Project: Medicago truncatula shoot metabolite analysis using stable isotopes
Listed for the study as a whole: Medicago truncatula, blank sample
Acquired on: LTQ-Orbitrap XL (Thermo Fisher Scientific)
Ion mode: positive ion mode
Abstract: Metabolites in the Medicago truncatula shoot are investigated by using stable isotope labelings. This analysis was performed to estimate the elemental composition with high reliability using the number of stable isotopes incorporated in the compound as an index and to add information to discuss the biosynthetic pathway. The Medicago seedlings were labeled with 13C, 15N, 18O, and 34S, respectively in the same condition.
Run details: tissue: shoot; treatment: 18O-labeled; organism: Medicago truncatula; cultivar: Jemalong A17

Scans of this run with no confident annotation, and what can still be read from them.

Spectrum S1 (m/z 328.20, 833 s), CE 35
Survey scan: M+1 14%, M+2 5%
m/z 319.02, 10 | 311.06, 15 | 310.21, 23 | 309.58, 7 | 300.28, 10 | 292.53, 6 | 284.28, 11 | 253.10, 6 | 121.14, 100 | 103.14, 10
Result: Tentative composition C13H30NO8+. The call may need more than this one scan.

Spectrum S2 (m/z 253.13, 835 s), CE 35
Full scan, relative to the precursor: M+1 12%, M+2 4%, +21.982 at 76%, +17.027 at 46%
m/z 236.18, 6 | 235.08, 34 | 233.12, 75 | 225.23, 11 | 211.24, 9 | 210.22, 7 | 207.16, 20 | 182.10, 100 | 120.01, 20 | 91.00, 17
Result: Tentative composition C11H17N4O3+. The call may need more than this one scan.

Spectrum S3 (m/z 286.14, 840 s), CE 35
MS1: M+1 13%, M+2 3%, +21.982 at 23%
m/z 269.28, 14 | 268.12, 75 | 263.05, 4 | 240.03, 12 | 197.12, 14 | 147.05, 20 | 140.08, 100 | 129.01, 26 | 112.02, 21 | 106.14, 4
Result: Tentative composition C12H20N3O5+. The call may need more than this one scan.

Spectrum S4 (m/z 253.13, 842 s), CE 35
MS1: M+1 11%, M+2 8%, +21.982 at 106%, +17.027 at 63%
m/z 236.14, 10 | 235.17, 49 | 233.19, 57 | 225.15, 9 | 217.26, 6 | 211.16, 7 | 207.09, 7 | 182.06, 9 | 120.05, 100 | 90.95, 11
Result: Tentative composition C11H17N4O3+. The call may need more than this one scan.

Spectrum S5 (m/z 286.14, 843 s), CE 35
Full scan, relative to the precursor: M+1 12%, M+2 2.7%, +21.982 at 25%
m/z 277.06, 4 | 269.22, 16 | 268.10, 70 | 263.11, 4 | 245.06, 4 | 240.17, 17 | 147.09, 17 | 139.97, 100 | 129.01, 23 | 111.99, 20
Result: Tentative composition C12H20N3O5+. The call may need more than this one scan.

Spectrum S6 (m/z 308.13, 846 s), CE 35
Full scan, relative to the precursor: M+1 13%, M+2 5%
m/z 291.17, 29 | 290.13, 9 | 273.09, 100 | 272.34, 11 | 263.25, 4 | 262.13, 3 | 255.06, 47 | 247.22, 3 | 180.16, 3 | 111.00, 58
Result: Tentative composition C12H22NO8+. The call may need more than this one scan.

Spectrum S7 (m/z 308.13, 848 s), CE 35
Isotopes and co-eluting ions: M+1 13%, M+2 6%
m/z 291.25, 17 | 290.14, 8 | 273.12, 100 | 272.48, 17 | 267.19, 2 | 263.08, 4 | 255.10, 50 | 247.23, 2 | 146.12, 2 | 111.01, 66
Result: Tentative composition C12H22NO8+. The call may need more than this one scan.

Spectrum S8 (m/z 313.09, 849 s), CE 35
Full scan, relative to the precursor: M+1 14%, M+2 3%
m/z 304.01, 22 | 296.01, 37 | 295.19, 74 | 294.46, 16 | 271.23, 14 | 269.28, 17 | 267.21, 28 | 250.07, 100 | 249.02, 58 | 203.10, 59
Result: Tentative composition C12H18NaO8+. The call may need more than this one scan.

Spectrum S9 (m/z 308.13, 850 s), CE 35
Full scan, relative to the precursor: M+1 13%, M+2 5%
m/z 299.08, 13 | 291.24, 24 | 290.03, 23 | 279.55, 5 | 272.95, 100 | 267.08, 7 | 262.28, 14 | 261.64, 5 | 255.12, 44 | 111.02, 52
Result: Tentative composition C12H22NO8+. The call may need more than this one scan.

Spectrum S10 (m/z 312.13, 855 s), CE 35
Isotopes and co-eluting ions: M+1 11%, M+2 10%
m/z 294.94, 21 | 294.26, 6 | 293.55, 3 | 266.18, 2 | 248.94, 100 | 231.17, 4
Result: Tentative composition C12H18N5O5+. The call may need more than this one scan.

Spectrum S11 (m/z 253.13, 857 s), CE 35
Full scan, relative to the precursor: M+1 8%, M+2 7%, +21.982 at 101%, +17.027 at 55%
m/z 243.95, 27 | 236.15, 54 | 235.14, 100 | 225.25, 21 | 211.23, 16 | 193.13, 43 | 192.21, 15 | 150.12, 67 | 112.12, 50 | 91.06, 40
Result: Tentative composition C10H21O7+. The call may need more than this one scan.

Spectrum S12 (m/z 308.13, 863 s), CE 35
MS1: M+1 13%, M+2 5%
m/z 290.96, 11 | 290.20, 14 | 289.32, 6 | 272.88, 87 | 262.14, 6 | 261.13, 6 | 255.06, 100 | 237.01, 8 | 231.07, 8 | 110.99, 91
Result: Tentative composition C12H22NO8+. The call may need more than this one scan.

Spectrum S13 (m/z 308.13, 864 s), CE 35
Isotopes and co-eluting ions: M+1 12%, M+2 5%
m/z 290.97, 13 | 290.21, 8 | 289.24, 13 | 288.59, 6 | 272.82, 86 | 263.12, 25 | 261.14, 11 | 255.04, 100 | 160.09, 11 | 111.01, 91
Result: Tentative composition C12H22NO8+. The call may need more than this one scan.

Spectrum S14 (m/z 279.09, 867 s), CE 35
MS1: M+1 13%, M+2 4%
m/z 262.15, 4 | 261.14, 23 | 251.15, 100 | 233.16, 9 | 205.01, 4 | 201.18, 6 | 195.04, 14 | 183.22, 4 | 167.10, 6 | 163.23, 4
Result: Tentative composition C18H16OP+. The call may need more than this one scan.

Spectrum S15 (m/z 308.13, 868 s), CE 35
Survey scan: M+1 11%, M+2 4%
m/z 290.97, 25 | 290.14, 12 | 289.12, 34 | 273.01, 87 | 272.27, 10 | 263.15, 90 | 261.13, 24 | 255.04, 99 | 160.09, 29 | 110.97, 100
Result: Tentative composition C12H22NO8+. The call may need more than this one scan.
